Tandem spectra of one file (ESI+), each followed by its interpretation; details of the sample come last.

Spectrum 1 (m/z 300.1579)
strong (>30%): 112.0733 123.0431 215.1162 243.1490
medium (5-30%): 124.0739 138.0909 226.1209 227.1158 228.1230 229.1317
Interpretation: Ion formula probably C18H22NO3+. Much of the strong signal is not assigned to this ion. Retention time: 4.8 min.

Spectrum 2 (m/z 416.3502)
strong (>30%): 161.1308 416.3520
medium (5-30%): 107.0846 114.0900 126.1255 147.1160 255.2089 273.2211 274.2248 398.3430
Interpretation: Fragments with one fitting formula: 161.1308 C12H17+, 147.1160 C11H15+, 126.1255 C8H16N+, 107.0846 C8H11+. Retention time: 5.0 min.

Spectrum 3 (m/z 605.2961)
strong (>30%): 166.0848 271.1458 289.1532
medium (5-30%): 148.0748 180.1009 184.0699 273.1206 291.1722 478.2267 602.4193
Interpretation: Ion formula probably C33H41N4O7+. A better scan would help confirm this. (p = 0.85). Retention time: 5.0 min.
Peaks:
  148.0748 C9H10NO+
  166.0848 C9H12NO2+
  180.1009 C10H14NO2+
  184.0699 C7H10N3O3+
  273.1206 C15H17N2O3+
  289.1532 C16H21N2O3+
  291.1722 C21H23O+
  478.2267 C27H32N3O5+

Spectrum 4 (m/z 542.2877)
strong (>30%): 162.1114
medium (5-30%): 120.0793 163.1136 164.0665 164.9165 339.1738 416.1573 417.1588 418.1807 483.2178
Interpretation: Fragments with one fitting formula: 162.1114 C7H16NO3+, 120.0793 C8H10N+. Retention time: 5.1 min.

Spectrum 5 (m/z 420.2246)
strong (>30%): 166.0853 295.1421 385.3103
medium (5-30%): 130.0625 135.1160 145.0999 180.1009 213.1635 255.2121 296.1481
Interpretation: Fragments with one fitting formula: 145.0999 C11H13+, 135.1160 C10H15+. Retention time: 5.1 min.

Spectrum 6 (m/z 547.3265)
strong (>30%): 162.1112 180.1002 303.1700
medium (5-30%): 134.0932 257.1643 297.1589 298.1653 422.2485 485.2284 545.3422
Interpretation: Ion formula probably C32H43N4O4+. A better scan would help confirm this. (p = 0.67). Retention time: 5.3 min.
Peaks:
  162.1112 C7H16NO3+
  180.1002 C10H14NO2+
  257.1643 C16H21N2O+
  297.1589 C18H21N2O2+
  298.1653 C18H22N2O2+•

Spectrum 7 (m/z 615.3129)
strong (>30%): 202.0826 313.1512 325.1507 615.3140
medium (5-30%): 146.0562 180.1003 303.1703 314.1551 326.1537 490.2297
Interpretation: [M+Na]+ of C33H44N4O6; best candidate, uncertain: Urobilinogen, CCC1=C(C)C(Cc2[nH]c(Cc3[nH]c(CC4NC(=O)C(C)=C4CC)c(C)c3CCC(=O)O)c(CCC(=O)O)c2C)NC1=O. (p = 0.56). Retention time: 5.3 min.
Chance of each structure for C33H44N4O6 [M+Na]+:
  Urobilinogen, CCC1=C(C)C(Cc2[nH]c(Cc3[nH]c(CC4NC(=O)C(C)=C4CC)c(C)c3CCC(=O)O)c(CCC(=O)O)c2C)NC1=O (0.56)
  CCC1=C(C)C(Cc2[nH]c(Cc3[nH]c(CC4NC(=O)C(CC)=C4C)c(C)c3CCC(=O)O)c(CCC(=O)O)c2C)NC1=O (0.16)
  none of these (0.28)
Peaks:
  146.0562 C7H9NNaO+
  180.1003 C10H14NO2+
  202.0826 C10H13NNaO2+
  615.3140 C33H44N4NaO6+ (precursor)

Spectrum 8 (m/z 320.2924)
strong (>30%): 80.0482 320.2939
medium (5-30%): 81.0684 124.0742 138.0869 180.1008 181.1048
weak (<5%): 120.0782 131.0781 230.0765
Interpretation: Ion formula probably C21H38NO+. (p = 0.72). Retention time: 5.3 min.
Chance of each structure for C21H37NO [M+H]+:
  2,2-dicyclopropyl-2-(10,10-dimethylundecoxy)acetonitrile, CC(C)(C)CCCCCCCCCOC(C#N)(C1CC1)C1CC1 (0.04)
  5-(14-methylpentadecyl)-1H-pyrrole-2-carbaldehyde, CC(C)CCCCCCCCCCCCCc1ccc(C=O)[nH]1 (0.04)
  5-hexadecyl-1H-pyrrole-2-carbaldehyde, CCCCCCCCCCCCCCCCc1ccc(C=O)[nH]1 (0.04)
  none of these (0.88)
Peaks:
  80.0482 C5H6N+
  81.0684 C6H9+
  124.0742 C7H10NO+
  320.2939 C21H38NO+ (precursor)

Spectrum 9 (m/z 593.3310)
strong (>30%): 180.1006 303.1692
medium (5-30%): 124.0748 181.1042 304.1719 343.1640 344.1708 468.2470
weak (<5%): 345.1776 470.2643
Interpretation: [M+H]+ of C33H44N4O6; best candidate, uncertain: Urobilinogen, CCC1=C(C)C(Cc2[nH]c(Cc3[nH]c(CC4NC(=O)C(C)=C4CC)c(C)c3CCC(=O)O)c(CCC(=O)O)c2C)NC1=O. (p = 0.65). Retention time: 5.3 min.
Chance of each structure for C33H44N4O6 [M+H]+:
  Urobilinogen, CCC1=C(C)C(Cc2[nH]c(Cc3[nH]c(CC4NC(=O)C(C)=C4CC)c(C)c3CCC(=O)O)c(CCC(=O)O)c2C)NC1=O (0.65)
  CCC1=C(C)C(Cc2[nH]c(Cc3[nH]c(CC4NC(=O)C(CC)=C4C)c(C)c3CCC(=O)O)c(CCC(=O)O)c2C)NC1=O (0.06)
  none of these (0.29)
Peaks:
  124.0748 C7H10NO+
  180.1006 C10H14NO2+
  303.1692 C17H23N2O3+
  344.1708 C22H22N3O+

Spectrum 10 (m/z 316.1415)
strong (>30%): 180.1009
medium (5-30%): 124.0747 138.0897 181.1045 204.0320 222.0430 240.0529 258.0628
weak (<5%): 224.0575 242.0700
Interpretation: Reads as calcium adduct ion (CaC13H26NO5+). (p = 0.51). Retention time: 5.4 min.

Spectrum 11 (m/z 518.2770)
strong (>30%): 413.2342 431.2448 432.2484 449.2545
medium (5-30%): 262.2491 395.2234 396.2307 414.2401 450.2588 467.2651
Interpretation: Formula candidates: C25H46NO6P2+ 0.14. Retention time: 5.6 min.

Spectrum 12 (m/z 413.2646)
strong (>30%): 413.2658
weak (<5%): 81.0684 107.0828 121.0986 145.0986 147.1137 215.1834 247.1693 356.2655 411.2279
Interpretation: Ion C24H38NaO4+, likely [M+Na]+ of C24H38O4; structure open. (p = 0.85). Retention time: 5.7 min.
Chance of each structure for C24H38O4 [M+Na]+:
  Apocholic acid, CC(CCC(=O)O)C1CCC2=C3CCC4CC(O)CCC4(C)C3CC(O)C21C (0.40)
  none of these (0.60)
Peaks:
  81.0684 C6H9+
  413.2658 C24H38NaO4+ (precursor)

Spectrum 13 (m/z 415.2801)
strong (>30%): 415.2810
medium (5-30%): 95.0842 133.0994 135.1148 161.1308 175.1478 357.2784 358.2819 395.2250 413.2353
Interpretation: Ion formula C24H40NaO4+; adduct and structure open. (p = 1.00). Retention time: 6.0 min.
Peaks:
  95.0842 C7H11+
  133.0994 C10H13+
  135.1148 C10H15+
  161.1308 C12H17+
  415.2810 C24H40NaO4+ (precursor)

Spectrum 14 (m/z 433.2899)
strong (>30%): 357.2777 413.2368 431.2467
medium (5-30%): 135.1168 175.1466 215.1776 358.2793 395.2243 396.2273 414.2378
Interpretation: Ion formula C24H42NaO5+; adduct and structure open. This ion alone may not settle the call. Much of the strong signal is not assigned to this ion. Retention time: 6.0 min.

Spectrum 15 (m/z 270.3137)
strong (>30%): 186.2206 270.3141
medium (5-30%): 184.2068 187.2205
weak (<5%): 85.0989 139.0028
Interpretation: Ion formula C18H40N+; adduct and structure open. Class: Organonitrogen compounds. A better scan would help confirm this. (p = 0.97). Retention time: 6.1 min.
Peaks:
  186.2206 C12H28N+
  270.3141 C18H40N+ (precursor)

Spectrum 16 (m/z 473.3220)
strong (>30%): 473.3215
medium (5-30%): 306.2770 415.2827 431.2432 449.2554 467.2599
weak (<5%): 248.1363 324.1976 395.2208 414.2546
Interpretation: Ion formula probably C27H46NaO5+. A better scan would help confirm this. Retention time: 6.1 min.

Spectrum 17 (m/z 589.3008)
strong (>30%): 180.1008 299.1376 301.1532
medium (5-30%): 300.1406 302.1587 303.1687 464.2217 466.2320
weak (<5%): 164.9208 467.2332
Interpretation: Ion C33H41N4O6+, likely [M+H]+ of C33H40N4O6; structure open. (p = 0.95). Retention time: 6.7 min.
Chance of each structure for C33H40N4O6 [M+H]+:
  C=CC1=C(C)C(Cc2[nH]c(Cc3[nH]c(CC4NC(=O)C(C)=C4C=C)c(C)c3CCC(=O)O)c(CCC(=O)O)c2C)NC1=O (0.30)
  C=CC1=C(C)C(Cc2[nH]c(Cc3[nH]c(CC4NC(=O)C(C=C)=C4C)c(C)c3CCC(=O)O)c(CCC(=O)O)c2C)NC1=O (in silico) (0.03)
  none of these (0.67)
Peaks:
  180.1008 C10H14NO2+
  299.1376 C17H19N2O3+
  301.1532 C17H21N2O3+
  303.1687 C17H23N2O3+

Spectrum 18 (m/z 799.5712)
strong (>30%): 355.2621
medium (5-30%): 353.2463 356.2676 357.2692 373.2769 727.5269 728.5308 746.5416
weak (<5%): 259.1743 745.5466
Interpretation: Tentatively CC(CCC(=O)OC1CCC2(C)C(C1)CC(O)C1C2CC(O)C2(C)C(C(C)CCC(=O)O)CCC12)C1CCC2C3C(O)CC4CC(O)CCC4(C)C3CC(O)C12C or a related isomer (C48H78O9, [M+H]+). (p = 0.51). Retention time: 6.8 min.
Chance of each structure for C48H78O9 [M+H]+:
  CC(CCC(=O)OC1CCC2(C)C(C1)CC(O)C1C2CC(O)C2(C)C(C(C)CCC(=O)O)CCC12)C1CCC2C3C(O)CC4CC(O)CCC4(C)C3CC(O)C12C (0.38)
  CC(CCC(=O)OC(=O)CCC(C)C1CCC2C3C(O)CC4CC(O)CCC4(C)C3CC(O)C12C)C1CCC2C3C(O)CC4CC(O)CCC4(C)C3CC(O)C12C (0.32)
  none of these (0.30)
Peaks:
  353.2463 C24H33O2+
  355.2621 C24H35O2+
  727.5269 C48H71O5+

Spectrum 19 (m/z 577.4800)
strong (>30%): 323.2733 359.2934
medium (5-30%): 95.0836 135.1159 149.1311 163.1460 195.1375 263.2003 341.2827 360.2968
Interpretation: Fragments with one fitting formula: 163.1460 C12H19+, 149.1311 C11H17+, 135.1159 C10H15+. Retention time: 6.9 min.

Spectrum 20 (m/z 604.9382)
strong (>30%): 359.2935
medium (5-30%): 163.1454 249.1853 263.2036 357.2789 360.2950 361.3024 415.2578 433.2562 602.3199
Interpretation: No annotation. Retention time: 7.0 min.

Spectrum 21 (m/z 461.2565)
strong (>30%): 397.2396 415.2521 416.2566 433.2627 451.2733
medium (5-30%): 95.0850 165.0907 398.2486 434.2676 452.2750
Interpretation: Mass differences fit CH2O2 + H2O to 397.2396. Fragments with one fitting formula: 95.0850 C7H11+. Retention time: 7.0 min.

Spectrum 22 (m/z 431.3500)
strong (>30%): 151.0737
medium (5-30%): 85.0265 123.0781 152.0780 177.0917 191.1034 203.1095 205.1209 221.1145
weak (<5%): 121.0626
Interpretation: Ion C28H47O3+, likely [M+H]+ of C28H46O3; structure open. (p = 0.82). Retention time: 7.5 min.
Chance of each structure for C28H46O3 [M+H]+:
  Cc1c(O)cc2c(c1C)OC(C)(C(=O)CCC(C)CCCC(C)CCCC(C)C)CC2 (in silico) (0.08)
  Cc1c(O)cc2c(c1C)OC(C)(CCCC(C)CCCC(C)CCCC(C)C)CC2=O (0.04)
  none of these (0.88)
Peaks:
  121.0626 C8H9O+
  151.0737 C9H11O2+
  205.1209 C13H17O2+
  221.1145 C13H17O3+

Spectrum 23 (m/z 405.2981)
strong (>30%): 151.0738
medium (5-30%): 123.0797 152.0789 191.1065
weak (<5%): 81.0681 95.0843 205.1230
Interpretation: [M+H]+ of C25H40O4; probably 11'-Carboxy-gamma-chromanol, Cc1c(O)cc2c(c1C)OC(C)(CCCC(C)CCCC(C)CCC(=O)O)CC2 or a near isomer. (p = 0.70). Retention time: 7.6 min.
Chance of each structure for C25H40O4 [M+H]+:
  11'-Carboxy-gamma-chromanol, Cc1c(O)cc2c(c1C)OC(C)(CCCC(C)CCCC(C)CCC(=O)O)CC2 (0.70)
  none of these (0.30)
Peaks:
  81.0681 C6H9+
  95.0843 C7H11+
  123.0797 C8H11O+
  151.0738 C9H11O2+

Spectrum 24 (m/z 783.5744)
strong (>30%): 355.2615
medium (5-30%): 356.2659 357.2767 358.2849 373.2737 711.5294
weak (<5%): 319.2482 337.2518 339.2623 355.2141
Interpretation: Tentatively CC(CCC(=O)O)C1CCC2C3C(O)CC4CC(OC(=O)CCC(C)C5CCC6C7C(O)CC8CC(O)CCC8(C)C7CC(O)C56C)CCC4(C)C3CCC12C or a related isomer (C48H78O8, [M+H]+). (p = 0.51). Retention time: 8.2 min.
Chance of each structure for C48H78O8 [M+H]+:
  CC(CCC(=O)O)C1CCC2C3C(O)CC4CC(OC(=O)CCC(C)C5CCC6C7C(O)CC8CC(O)CCC8(C)C7CC(O)C56C)CCC4(C)C3CCC12C (0.30)
  CC(CCC(=O)OC1CCC2(C)C(C1)CC(O)C1C2CC(O)C2(C)C(C(C)CCC(=O)O)CCC12)C1CCC2C3CCC4CC(O)CCC4(C)C3CC(O)C12C (0.12)
  CC(CCC(=O)OC1CCC2(C)C(C1)CC(O)C1C2CC(O)C2(C)C(C(C)CCC(=O)O)CCC12)C1CCC2C3C(O)CC4CC(O)CCC4(C)C3CCC12C (0.07)
  none of these (0.51)
Peaks:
  337.2518 C24H33O+
  355.2615 C24H35O2+
  357.2767 C24H37O2+
  711.5294 C48H71O4+

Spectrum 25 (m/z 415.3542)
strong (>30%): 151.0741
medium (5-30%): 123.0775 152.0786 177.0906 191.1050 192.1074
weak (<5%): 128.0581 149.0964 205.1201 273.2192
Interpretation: Ion C28H47O2+, likely [M+H]+ of C28H46O2; structure open. (p = 0.70). Retention time: 8.7 min.
Chance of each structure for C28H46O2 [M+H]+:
  CC(C)=CCCC(C)CCCC(C)CCCC1(C)CCc2cc(O)c(C)c(C)c2O1 (0.28)
  CC(C)=CCCC(C)CCCC(C)CCCC1(C)CCc2c(C)c(O)cc(C)c2O1 (0.13)
  none of these (0.59)
Peaks:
  151.0741 C9H11O2+
  177.0906 C11H13O2+
  191.1050 C12H15O2+
  273.2192 C19H29O+

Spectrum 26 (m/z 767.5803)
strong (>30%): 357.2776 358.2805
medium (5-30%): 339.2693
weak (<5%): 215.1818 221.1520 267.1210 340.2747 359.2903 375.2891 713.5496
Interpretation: Tentatively CC(CCC(=O)OC1CCC2(C)C(C1)CC(O)C1C2CCC2(C)C(C(C)CCC(=O)O)CCC12)C1CCC2C3C(O)CC4CC(O)CCC4(C)C3CCC12C or a related isomer (C48H78O7, [M+H]+). A better scan would help confirm this. (p = 0.52). Retention time: 9.0 min.
Chance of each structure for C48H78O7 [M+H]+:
  CC(CCC(=O)OC1CCC2(C)C(C1)CC(O)C1C2CCC2(C)C(C(C)CCC(=O)O)CCC12)C1CCC2C3C(O)CC4CC(O)CCC4(C)C3CCC12C (0.08)
  CC(CCC(=O)OC1CCC2(C)C(CCC3C2CC(O)C2(C)C(C(C)CCC(=O)O)CCC32)C1)C1CCC2C3CCC4CC(O)CCC4(C)C3CC(O)C12C (0.03)
  none of these (0.89)
Peaks:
  357.2776 C24H37O2+

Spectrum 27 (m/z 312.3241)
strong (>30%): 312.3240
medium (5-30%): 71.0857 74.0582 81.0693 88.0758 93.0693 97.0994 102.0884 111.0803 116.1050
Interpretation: Ion formula C20H42NO+; adduct and structure open. (p = 0.98). Retention time: 9.2 min.
Peaks:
  71.0857 C5H11+
  81.0693 C6H9+
  88.0758 C4H10NO+
  93.0693 C7H9+
  97.0994 C7H13+
  111.0803 C7H11O+
  116.1050 C6H14NO+
  312.3240 C20H42NO+ (precursor)

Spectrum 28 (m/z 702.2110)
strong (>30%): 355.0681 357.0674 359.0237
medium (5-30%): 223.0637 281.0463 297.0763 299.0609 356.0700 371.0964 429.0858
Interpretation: Reads as siloxane background ion. (p = 0.95). Retention time: 9.5 min.

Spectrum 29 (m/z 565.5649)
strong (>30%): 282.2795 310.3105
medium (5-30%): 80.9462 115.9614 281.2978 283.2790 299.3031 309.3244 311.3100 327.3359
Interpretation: Ion formula probably C36H73N2O2+. This spectrum alone may not be enough to confirm it. Retention time: 9.7 min.

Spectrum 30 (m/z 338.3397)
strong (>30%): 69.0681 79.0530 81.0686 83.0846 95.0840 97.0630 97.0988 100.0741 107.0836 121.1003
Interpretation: Likely the lipid FA 22:1 amide (C22H43NO, [M+H]+). (p = 0.82). Retention time: 9.7 min.
Peaks:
  79.0530 C6H7+
  81.0686 C6H9+
  83.0846 C6H11+
  95.0840 C7H11+
  97.0630 C6H9O+
  100.0741 C5H10NO+
  107.0836 C8H11+
  121.1003 C9H13+

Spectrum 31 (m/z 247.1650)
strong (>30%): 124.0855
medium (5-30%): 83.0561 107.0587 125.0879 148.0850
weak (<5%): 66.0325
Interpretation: Ion formula probably C12H19N6+. (p = 0.74). Retention time: 9.9 min.
Peaks:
  66.0325 C4H4N+
  107.0587 C6H7N2+
  124.0855 C6H10N3+
  148.0850 C8H10N3+

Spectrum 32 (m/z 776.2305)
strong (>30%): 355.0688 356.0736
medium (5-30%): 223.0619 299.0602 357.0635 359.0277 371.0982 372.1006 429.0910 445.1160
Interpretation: Reads as siloxane background ion. (p = 0.95). Retention time: 10.0 min.

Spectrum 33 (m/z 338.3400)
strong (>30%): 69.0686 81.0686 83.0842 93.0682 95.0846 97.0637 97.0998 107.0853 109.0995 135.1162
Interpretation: Ion C22H44NO+, likely [M+H]+ of C22H43NO; structure open. Class: Fatty Acyls. (p = 0.92). Retention time: 10.2 min.
Peaks:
  69.0686 C5H9+
  81.0686 C6H9+
  83.0842 C6H11+
  93.0682 C7H9+
  95.0846 C7H11+
  97.0637 C6H9O+
  97.0998 C7H13+
  107.0853 C8H11+
  109.0995 C8H13+
  135.1162 C10H15+

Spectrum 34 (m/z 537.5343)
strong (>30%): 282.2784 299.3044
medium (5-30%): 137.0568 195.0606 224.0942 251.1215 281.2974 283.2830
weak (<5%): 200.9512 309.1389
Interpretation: Tentatively N-[2-(hexadecanoylamino)ethyl]hexadecanamide, CCCCCCCCCCCCCCCC(=O)NCCNC(=O)CCCCCCCCCCCCCCC or a related isomer (C34H68N2O2, [M+H]+). A better scan would help confirm this. (p = 0.70). Retention time: 11.4 min.
Chance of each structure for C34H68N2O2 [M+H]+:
  N-[2-(hexadecanoylamino)ethyl]hexadecanamide, CCCCCCCCCCCCCCCC(=O)NCCNC(=O)CCCCCCCCCCCCCCC (0.70)
  none of these (0.30)
Peaks:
  282.2784 C18H36NO+
  299.3044 C18H39N2O+

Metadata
Species: Homo sapiens
MS platform: maXis
Preparation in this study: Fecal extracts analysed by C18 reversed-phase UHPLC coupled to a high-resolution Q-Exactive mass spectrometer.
Material: feces
Clinical group: ulcerative colitis
Data set: IBD Severity Part 2 Human Samples
Repository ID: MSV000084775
